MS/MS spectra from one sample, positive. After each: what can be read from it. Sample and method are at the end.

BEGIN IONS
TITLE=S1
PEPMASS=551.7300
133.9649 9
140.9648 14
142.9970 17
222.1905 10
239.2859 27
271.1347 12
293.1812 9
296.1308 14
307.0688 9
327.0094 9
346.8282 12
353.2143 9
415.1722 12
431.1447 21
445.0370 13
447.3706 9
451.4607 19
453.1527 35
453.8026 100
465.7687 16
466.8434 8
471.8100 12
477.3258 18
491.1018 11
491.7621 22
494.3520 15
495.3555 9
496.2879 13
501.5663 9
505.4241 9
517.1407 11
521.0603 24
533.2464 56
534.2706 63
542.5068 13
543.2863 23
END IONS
Reads as inorganic or metal-containing ion. This scan alone may not settle the call. tR 34 s.

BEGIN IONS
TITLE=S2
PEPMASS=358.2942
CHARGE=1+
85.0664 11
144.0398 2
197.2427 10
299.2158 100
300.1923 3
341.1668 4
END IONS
Ion formula probably C20H40NO4+. Some main peaks are unassigned, so the spectrum may be mixed. tR 298 s.

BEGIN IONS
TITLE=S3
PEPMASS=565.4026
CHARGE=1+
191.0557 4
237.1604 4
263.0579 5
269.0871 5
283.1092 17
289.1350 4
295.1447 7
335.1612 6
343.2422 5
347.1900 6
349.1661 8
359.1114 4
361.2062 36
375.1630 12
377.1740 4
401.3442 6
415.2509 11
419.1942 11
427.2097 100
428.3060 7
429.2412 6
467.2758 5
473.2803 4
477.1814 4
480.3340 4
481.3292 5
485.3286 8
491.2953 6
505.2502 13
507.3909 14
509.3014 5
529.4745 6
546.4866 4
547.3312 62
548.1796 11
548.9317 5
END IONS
Composition C40H53O2+; not identified further. This scan alone may not settle the call. Some main peaks are unassigned, so the spectrum may be mixed. tR 641 s.

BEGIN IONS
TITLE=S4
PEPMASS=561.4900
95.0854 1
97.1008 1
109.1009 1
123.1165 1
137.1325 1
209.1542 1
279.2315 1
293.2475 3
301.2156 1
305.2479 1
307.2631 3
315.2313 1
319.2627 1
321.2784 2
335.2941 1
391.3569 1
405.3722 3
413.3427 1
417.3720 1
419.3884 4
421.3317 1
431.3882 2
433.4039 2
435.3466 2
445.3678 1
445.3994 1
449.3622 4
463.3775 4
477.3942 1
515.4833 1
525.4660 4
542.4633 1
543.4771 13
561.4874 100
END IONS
Low-mass fragments fit 123.1165 C9H15+, 109.1009 C8H13+, 97.1008 C7H13+, 95.0854 C7H11+. tR 694 s.

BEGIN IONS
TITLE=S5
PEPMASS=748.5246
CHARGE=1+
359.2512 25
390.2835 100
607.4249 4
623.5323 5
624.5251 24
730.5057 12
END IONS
Composition C43H75NO7P+; not identified further. This scan alone may not settle the call. tR 1147 s.

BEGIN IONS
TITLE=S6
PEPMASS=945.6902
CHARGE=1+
91.0538 2 C7H7+
93.0695 2
95.0852 2 C7H11+
107.0853 1
109.1009 1
117.0697 1
119.0853 2 C9H11+
121.1011 1
131.0854 2 C10H11+
133.1010 1
135.1168 1
145.1009 1
147.1168 1
159.1165 1
201.1631 1
263.2365 1
325.2134 5 C20H30NaO2+
337.2733 7 C21H37O3+
359.2578 1
391.2843 1
617.4535 1
621.4872 14 C41H65O4+
643.4684 40
644.4713 1
665.4526 14
667.4675 1
669.4827 1
945.6920 100 C61H94NaO6+ (precursor)
END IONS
Ion formula probably C61H94NaO6+. tR 1534 s.

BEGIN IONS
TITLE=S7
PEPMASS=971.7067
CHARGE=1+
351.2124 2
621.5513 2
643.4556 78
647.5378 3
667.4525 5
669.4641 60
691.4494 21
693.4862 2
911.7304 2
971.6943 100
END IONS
Composition C63H96NaO6+; not identified further. This scan alone may not settle the call. tR 1551 s.

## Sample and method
Sample origin: Homo sapiens
Instrument: LTQ Velos ETD
Method: LC-MS/MS lipidomics positive mode
Material: blood plasma
Clinical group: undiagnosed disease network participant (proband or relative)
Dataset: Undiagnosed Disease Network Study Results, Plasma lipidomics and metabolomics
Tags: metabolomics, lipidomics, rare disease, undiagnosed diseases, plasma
